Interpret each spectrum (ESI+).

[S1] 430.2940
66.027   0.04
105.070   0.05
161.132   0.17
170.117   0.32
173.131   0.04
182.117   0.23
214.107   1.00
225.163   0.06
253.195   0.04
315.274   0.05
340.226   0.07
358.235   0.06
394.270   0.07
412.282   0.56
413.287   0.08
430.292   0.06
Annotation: Main product ions: 214.107 C10H16NO4+, 182.117 C10H16NO2+, 170.117 C9H16NO2+. [M+H]+ of C26H39NO4, probably CCC(C)c1c(O)c(C(=O)C2C3C(C)CC(C)CC3C=CC2C2(C)OC2C)c(O)n1C. Confidence 0.71. RT 277 s.
Chance of each structure for C26H39NO4 [M+H]+: CCC(C)c1c(O)c(C(=O)C2C3C(C)CC(C)CC3C=CC2C2(C)OC2C)c(O)n1C (0.71) | C=C(C(C)O)C1C=CC2CC(C)CC(C)C2C1C(O)=C1C(=O)C(C(C)CC)N(C)C1=O (0.08) | CC1=CC2CC(C)CC(C)C2C(C(=O)C2=C(O)C(C(C)C)N(C)C2=O)C1C1(C)OC1C (0.03) | none of these (0.18)

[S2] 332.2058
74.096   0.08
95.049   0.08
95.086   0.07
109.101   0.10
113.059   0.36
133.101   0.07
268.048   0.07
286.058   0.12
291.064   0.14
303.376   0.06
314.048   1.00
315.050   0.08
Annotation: Ion formula probably C16H30NO6+. This scan alone may not settle the call. RT 279 s.

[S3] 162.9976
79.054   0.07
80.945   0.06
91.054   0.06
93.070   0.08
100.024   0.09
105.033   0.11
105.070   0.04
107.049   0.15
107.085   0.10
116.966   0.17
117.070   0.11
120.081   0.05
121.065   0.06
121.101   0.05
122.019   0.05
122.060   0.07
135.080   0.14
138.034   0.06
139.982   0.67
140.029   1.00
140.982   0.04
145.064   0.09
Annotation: Not annotated. RT 280 s.

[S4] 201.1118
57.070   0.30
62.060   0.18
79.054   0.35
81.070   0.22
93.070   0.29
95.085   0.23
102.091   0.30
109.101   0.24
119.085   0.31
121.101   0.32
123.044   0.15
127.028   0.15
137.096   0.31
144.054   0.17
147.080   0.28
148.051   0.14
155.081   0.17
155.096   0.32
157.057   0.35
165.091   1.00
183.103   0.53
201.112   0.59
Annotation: Fragments: 165.091 C10H13O2+, 79.054 C6H7+. Likely formula C10H16O4 ([M+H]+, ion C10H17O4+). Confidence 0.88. RT 280 s.

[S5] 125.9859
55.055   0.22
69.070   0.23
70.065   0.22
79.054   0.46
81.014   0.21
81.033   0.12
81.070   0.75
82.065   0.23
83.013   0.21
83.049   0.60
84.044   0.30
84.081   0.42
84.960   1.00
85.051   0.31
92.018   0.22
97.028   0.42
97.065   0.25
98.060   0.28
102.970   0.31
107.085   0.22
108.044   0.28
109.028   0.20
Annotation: No confident match or formula. RT 280 s.

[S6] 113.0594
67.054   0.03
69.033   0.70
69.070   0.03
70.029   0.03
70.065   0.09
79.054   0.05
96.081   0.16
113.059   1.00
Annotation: Fragments with one fitting formula: 79.054 C6H7+, 69.033 C4H5O+. RT 283 s.

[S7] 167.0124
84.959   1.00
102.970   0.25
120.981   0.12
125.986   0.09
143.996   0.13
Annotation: Likely inorganic or metal-containing ion. Confidence 0.80. RT 284 s.

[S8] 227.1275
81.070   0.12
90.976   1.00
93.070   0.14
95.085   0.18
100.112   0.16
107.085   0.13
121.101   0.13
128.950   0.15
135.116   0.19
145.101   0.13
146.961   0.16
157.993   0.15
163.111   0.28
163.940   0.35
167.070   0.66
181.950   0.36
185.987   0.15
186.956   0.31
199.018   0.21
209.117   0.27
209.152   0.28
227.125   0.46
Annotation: Mass differences fit H2O to 209.117, CH2O2 + H2O to 163.111, C5H8O4 to 95.085, C6H10O4 to 81.070. Fragments with one fitting formula: 163.111 C11H15O+, 135.116 C10H15+, 95.085 C7H11+. RT 285 s.

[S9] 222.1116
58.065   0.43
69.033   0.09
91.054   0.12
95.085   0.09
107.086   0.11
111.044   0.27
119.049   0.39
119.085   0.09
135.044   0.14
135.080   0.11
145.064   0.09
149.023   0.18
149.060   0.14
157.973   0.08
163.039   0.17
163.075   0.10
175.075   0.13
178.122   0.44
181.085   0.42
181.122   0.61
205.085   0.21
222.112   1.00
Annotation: Fragments: 181.085 C10H13O3+, 178.122 C11H16NO+, 58.065 C3H8N+. The ion is C12H16NO3+. Confidence 0.98. RT 286 s.

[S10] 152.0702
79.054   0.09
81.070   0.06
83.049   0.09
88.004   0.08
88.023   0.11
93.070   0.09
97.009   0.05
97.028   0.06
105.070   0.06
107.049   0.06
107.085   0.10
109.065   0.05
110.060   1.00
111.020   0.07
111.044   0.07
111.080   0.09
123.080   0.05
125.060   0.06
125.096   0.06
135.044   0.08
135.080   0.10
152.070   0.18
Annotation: Fragments: 110.060 C6H8NO+, 93.070 C7H9+. Likely formula C8H9NO2 ([M+H]+, ion C8H10NO2+). Confidence 0.82. RT 289 s.
Chance of each structure for C8H9NO2 [M+H]+: Acetaminophen, CC(=O)Nc1ccc(O)cc1 (0.31) | 3-Acetamidophenol, CC(=O)Nc1cccc(O)c1 (0.08) | none of these (0.61)

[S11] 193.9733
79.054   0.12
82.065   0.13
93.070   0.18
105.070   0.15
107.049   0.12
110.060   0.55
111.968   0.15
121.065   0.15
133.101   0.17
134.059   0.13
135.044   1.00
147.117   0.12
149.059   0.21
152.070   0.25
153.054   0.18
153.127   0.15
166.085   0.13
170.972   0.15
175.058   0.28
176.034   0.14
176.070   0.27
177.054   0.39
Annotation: Not annotated. RT 290 s.

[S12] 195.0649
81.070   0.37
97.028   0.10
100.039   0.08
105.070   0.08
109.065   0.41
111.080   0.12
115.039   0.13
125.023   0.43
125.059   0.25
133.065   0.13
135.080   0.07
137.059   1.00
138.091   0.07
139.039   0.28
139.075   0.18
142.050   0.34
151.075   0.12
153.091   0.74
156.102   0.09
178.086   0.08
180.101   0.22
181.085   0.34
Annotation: Main product ions: 137.059 C8H9O2+, 125.023 C6H5O3+, 109.065 C7H9O+, 81.070 C6H9+. Likely formula C10H10O4 ([M+H]+, ion C10H11O4+). Confidence 0.80. RT 290 s.

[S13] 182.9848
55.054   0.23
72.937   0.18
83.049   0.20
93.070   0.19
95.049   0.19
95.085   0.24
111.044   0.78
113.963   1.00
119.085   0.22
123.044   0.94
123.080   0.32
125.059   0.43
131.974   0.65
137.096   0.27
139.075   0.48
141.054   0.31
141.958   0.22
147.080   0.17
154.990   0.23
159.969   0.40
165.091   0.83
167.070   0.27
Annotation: Likely iron adduct ion: FeC5H7N2O2+. This scan alone may not settle the call. Confidence 0.92. RT 291 s.

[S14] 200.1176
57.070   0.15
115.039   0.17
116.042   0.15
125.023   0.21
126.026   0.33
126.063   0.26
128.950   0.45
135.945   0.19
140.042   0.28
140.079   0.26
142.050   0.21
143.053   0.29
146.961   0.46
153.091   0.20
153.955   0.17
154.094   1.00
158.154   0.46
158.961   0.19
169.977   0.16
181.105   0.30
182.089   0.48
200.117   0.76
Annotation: Fragments with one fitting formula: 57.070 C4H9+. RT 293 s.

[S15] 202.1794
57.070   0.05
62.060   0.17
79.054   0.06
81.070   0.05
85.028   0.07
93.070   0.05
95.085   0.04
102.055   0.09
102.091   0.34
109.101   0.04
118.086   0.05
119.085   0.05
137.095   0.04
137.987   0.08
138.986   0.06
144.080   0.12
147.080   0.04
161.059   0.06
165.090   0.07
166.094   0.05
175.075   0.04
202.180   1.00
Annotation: Peaks explained: 102.091 C5H12NO+, 62.060 C2H8NO+. Likely formula C11H23NO2 ([M+H]+, ion C11H24NO2+). Confidence 0.79. RT 293 s.
Chance of each structure for C11H23NO2 [M+H]+: 4-Hydroxy-1-(2-hydroxyethyl)-2,2,6,6-tetramethylpiperidine, CC1(C)CC(O)CC(C)(C)N1CCO (0.14) | none of these (0.86)

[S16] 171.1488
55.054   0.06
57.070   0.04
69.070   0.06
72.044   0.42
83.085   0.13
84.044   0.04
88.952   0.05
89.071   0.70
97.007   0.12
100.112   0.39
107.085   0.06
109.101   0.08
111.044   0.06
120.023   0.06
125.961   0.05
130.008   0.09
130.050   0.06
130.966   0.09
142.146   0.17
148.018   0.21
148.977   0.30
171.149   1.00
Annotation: Fragments: 89.071 C3H9N2O+, 72.044 C3H6NO+. Likely formula C9H18N2O ([M+H]+, ion C9H19N2O+). Confidence 0.86. RT 297 s.

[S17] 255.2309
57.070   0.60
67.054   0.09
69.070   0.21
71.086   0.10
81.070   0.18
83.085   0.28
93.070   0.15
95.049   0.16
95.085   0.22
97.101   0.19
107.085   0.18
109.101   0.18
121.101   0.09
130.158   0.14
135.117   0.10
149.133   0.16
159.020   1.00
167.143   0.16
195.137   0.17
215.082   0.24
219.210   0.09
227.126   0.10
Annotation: Peaks explained: 95.085 C7H11+, 83.085 C6H11+, 57.070 C4H9+. The ion is C16H31O2+. Confidence 0.97. RT 298 s.

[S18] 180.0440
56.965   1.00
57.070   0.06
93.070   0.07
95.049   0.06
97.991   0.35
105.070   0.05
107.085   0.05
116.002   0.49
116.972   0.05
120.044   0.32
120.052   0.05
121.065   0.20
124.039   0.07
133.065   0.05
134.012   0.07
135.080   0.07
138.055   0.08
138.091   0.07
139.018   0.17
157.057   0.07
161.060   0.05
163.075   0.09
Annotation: Likely calcium adduct ion: CaC6H10N3O+. This scan alone may not settle the call. Confidence 0.88. RT 298 s.

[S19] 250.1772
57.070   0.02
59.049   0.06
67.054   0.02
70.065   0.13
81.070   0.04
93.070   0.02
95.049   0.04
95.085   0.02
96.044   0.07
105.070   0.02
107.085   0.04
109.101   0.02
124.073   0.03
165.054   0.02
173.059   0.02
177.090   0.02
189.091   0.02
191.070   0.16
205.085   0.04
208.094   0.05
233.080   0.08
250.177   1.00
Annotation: The ion is C13H25NNaO2+. Likely class: Fatty Acyls. Another ion of the same compound would help confirm this. Confidence 0.98. RT 299 s.

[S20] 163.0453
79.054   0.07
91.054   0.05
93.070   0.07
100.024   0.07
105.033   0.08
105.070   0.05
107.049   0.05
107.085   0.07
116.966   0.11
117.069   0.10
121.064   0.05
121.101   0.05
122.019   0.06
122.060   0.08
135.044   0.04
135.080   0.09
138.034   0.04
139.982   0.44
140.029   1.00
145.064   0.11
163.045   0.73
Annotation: Fragments with one fitting formula: 117.069 C9H9+. RT 299 s.

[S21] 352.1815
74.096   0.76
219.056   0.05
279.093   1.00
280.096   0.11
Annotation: Formula candidates: C23H27ClN+ (73% of fragment height). Fragments with one fitting formula: 74.096 C4H12N+. RT 300 s.

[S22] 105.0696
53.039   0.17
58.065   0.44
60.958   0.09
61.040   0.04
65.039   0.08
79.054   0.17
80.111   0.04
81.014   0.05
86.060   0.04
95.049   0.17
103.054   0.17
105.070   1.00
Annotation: Assigned ions: 79.054 C6H7+, 65.039 C5H5+, 53.039 C4H5+. The ion is C8H9+. RT 301 s.

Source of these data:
MS platform: Q Exactive
Method: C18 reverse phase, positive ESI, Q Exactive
Run type: blank
Data set: Chemical and Genetic Fungal Diversity
Keywords: LCMS, ALTERNARIA
Accession: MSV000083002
